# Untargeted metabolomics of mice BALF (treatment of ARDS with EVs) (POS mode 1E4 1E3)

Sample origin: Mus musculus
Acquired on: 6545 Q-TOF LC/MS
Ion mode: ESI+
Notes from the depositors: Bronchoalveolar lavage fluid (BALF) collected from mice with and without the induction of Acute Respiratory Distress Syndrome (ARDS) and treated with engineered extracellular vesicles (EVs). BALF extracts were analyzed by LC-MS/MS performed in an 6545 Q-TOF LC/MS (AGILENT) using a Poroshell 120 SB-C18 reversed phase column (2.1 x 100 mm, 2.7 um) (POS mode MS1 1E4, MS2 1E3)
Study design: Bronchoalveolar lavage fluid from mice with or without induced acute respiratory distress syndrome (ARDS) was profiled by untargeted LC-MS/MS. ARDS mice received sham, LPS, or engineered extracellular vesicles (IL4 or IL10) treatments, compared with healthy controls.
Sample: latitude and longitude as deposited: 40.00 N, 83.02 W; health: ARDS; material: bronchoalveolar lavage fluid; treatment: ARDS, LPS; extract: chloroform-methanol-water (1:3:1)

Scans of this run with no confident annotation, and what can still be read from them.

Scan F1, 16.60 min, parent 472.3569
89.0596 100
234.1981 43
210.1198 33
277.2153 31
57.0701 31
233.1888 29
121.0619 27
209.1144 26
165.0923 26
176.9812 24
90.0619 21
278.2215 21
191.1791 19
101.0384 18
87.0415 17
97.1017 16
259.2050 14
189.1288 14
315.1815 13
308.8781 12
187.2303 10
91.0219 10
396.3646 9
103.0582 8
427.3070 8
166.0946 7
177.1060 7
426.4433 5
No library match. No formula scored well.

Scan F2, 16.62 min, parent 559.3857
57.0700 100 C4H9+
89.0606 83 C4H9O2+
133.0864 76 C6H13O3+
277.2160 73 C18H29O2+
177.1138 43
165.0905 38
87.0429 29
121.0663 25
233.1895 20 C16H25O+
524.4737 16
69.0699 14 C5H9+
108.0778 11
147.0841 10
259.2078 10 C18H27O+
559.3799 10 precursor
341.9581 9
217.1265 9
515.3539 9
275.2051 9
117.0705 7 C9H9+
209.1137 7
527.1493 7
167.1093 6
104.1092 6
275.2448 6
149.0951 6
427.2043 6
149.1297 6
Tentatively Anapoe-X-114, CC(C)(C)CC(C)(C)c1ccc(OCCOCCOCCOCCOCCOCCOCCOCCO)cc1 (C30H54O9, [M+H]+). Likely class: Benzene and substituted derivatives.
Ranked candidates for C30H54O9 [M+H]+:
0.67 Anapoe-X-114, CC(C)(C)CC(C)(C)c1ccc(OCCOCCOCCOCCOCCOCCOCCOCCO)cc1
0.33 none of these

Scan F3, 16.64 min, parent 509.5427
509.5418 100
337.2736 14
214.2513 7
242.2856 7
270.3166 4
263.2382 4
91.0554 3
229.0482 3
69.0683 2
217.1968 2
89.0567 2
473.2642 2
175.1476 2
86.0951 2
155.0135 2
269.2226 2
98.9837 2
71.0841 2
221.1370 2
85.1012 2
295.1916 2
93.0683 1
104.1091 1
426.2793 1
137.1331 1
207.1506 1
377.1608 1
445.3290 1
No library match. No formula scored well.

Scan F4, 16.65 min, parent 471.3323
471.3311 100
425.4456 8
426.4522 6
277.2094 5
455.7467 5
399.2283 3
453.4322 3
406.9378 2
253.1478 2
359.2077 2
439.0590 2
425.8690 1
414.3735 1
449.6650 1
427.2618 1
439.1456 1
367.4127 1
Ion formula probably C26H47O7+. This scan alone may not settle the call.

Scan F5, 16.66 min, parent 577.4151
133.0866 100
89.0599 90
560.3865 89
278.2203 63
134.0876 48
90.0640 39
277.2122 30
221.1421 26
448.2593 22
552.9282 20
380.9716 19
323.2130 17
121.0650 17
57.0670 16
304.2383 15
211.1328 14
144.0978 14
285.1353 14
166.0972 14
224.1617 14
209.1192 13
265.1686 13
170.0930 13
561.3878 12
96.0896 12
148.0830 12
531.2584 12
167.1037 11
The ion is C30H58NO9+. What was isolated is the M+1 isotope of that ion.

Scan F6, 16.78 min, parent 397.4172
397.4161 100 precursor
130.1598 16 C8H20N+
242.2830 12
57.0698 6 C4H9+
85.0979 3
60.0809 3 C3H10N+
71.0870 2
269.0019 2
333.1311 2
243.2449 2 C14H31N2O+
319.1963 1
186.2187 1
276.2881 1
111.1133 1
315.1607 1
395.2725 1
67.0548 1 C5H7+
365.1315 1
Ion C25H53N2O+, likely [M+H]+ of C25H52N2O; structure open. This scan alone may not settle the call.
Ranked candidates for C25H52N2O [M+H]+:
0.10 CCCCCCCCCCCCCCCCNC(=O)NCCCCCCCC (in silico)
0.06 1,1,3-trioctylurea, CCCCCCCCNC(=O)N(CCCCCCCC)CCCCCCCC
0.84 none of these

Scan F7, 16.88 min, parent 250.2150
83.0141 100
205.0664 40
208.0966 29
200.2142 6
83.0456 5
The ion is C14H29NNaO+. This ion alone may not settle the call. Much of the strong signal is not assigned to this ion.

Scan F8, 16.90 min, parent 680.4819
607.3926 100 C38H56O4P+ (loss of C4H11N)
551.3331 60 C34H48O4P+
663.4531 60 C42H64O4P+ (loss of NH3)
495.2686 33 C30H40O4P+
608.4017 20 C38H57O4P+•
641.1776 13
425.2275 12 C26H34O3P+
453.4820 11
177.1112 11
664.4596 11 C42H65O4P+•
73.0664 10
556.8621 9
478.3246 8
552.3395 8
223.1422 8
205.0923 7
302.0722 7
117.0914 7
495.4126 7
87.0438 7
512.2358 7
479.1931 7
425.4491 7
457.2043 6
575.4948 6
373.0511 5
332.8434 5
335.2064 5
Tentatively Tris(2,4-di-tert-butylphenyl)phosphate, CC(C)(C)c1ccc(OP(=O)(Oc2ccc(C(C)(C)C)cc2C(C)(C)C)Oc2ccc(C(C)(C)C)cc2C(C)(C)C)c(C(C)(C)C)c1 or a related isomer (C42H63O4P, [M+NH4]+). Likely class: Organic phosphoric acids and derivatives.
Ranked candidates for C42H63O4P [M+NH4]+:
0.43 Tris(2,4-di-tert-butylphenyl)phosphate, CC(C)(C)c1ccc(OP(=O)(Oc2ccc(C(C)(C)C)cc2C(C)(C)C)Oc2ccc(C(C)(C)C)cc2C(C)(C)C)c(C(C)(C)C)c1
0.57 none of these

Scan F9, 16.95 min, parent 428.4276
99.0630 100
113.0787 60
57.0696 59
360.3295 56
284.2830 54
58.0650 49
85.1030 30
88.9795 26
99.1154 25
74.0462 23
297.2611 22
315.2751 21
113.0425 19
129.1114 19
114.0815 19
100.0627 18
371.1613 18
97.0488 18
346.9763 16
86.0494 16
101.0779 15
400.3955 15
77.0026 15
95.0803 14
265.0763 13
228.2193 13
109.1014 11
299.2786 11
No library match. No formula scored well. Neutral losses: C2H4 to 400.3955.

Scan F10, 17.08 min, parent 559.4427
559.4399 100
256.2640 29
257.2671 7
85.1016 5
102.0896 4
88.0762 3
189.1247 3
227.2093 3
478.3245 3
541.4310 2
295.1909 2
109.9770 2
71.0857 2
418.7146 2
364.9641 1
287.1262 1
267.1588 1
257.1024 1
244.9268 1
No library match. No formula scored well.

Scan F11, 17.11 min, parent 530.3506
133.1015 100 C10H13+
171.1029 33 C9H15O3+
149.0961 19 C10H13O+
189.1132 15 C9H17O4+
153.0908 15 C9H13O2+
88.0278 7
111.0806 7 C7H11O+
103.0369 6
85.0654 6 C5H9O+
485.2896 6 C29H41O6+ (loss of C2H7N)
390.3023 6 C24H40NO3+
129.0905 5 C7H13O2+
125.0976 5
237.1635 4 C18H21+
394.7692 4
190.1152 4
71.0486 4
57.0693 4
115.0409 4
149.0222 4
51.0231 3
387.1917 3
275.2800 3
Ion C31H48NO6+, likely [M+NH4]+ of C31H44O6; structure open.

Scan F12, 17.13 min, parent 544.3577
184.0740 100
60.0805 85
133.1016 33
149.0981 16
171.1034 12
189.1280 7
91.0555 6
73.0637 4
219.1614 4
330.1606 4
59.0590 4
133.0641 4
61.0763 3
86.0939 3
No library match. No formula scored well.

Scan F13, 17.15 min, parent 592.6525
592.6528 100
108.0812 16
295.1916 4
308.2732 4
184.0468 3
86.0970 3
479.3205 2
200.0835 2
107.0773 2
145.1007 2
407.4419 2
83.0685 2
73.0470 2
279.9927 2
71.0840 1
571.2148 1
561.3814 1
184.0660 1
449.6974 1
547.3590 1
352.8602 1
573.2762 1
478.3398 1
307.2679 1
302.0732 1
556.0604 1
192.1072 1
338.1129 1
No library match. No formula scored well.

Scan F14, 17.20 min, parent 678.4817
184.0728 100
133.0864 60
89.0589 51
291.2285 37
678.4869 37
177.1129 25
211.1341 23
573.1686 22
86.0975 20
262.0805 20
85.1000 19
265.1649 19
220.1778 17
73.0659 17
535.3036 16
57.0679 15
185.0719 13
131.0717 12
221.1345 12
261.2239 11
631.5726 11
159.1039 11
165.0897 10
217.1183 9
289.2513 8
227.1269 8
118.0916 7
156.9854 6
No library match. No formula scored well.

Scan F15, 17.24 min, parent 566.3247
507.2493 100 C25H41NaO7P+ (loss of C3H9N)
104.1075 90 C5H14NO+
566.3214 12 precursor
86.0952 9
361.2775 6
146.9807 5
105.1108 5
508.2545 4
299.3073 4
71.0720 4
108.0801 4
530.5299 3
Likely the lipid LPC 20:4 (C28H50NO7P, [M+Na]+).

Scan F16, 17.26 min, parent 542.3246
104.1077 100 C5H14NO+
483.2490 88 C23H41NaO7P+ (loss of C3H9N)
542.3229 23 precursor
86.0970 13 C5H12N+
146.9825 8 C2H5NaO4P+
484.2486 5
337.2710 4 C19H38NaO3+
512.7730 4
362.4118 4
Ion C26H50NNaO7P+, likely [M+Na]+ of C26H50NO7P; structure open.

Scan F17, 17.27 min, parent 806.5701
184.0738 100 C5H15NO4P+
806.5676 39 precursor
623.5043 17
747.5006 11 C43H72O8P+ (loss of C3H9N)
86.0969 7 C5H12N+
146.9825 5
62.9647 5
479.3349 4
506.3533 3
89.0604 3
Ion C46H81NO8P+, likely [M+H]+ of C46H80NO8P; structure open. Likely class: Glycerophospholipids.

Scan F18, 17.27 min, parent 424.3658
89.0599 100
133.0872 69
239.1508 39 C10H23O6+
57.0700 14 C4H9+
177.1132 14
151.0979 11
393.0222 4
157.1423 4
163.0177 4
195.1207 3
Tentatively Laureth-5, CCCCCCCCCCCCOCCOCCOCCOCCOCCO or a related isomer (C22H46O6, [M+NH4]+). Likely class: Organooxygen compounds. This scan alone may not settle the call.
Ranked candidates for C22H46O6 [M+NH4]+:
0.59 Laureth-5, CCCCCCCCCCCCOCCOCCOCCOCCOCCO
0.05 CCCCCCCCCCC(C)OCCOCCOCCOCCOCCO
0.36 none of these

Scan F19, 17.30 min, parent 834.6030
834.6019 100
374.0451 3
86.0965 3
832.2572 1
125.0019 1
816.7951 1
Ion formula probably C48H85NO8P+.
